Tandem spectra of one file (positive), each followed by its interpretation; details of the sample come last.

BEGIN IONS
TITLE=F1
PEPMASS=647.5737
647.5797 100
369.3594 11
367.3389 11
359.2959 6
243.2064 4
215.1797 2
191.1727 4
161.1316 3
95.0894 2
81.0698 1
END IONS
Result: Best ion formula, uncertain: C45H75O2+. This scan alone may not settle the call. Retention 10.6 min.

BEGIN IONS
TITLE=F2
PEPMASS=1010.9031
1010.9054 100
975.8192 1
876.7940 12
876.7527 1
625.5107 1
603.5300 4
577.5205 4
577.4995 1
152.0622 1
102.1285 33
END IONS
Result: Best ion formula, uncertain: C65H120NO6+. Confidence 0.76. Retention 10.6 min.
Annotated peaks: m/z 1010.9054 C65H120NO6+ precursor | m/z 876.7940 C59H104O4+• | m/z 577.5205 C37H69O4+

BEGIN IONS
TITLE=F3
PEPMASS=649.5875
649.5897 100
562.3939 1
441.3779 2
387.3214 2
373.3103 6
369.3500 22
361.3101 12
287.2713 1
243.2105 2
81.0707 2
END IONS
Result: A weak lead: CE 18:2, C45H76O2, [M+H]+. Confidence 0.55. Retention 10.8 min.
Annotated peaks: m/z 649.5897 C45H77O2+ precursor | m/z 373.3103 C25H41O2+ | m/z 369.3500 C27H45+ | m/z 361.3101 C24H41O2+ | m/z 243.2105 C18H27+ | m/z 81.0707 C6H9+

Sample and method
Organism: Homo sapiens
Sample: time: visit 4; clinical group: metabolic syndrome; material: plasma
Dataset: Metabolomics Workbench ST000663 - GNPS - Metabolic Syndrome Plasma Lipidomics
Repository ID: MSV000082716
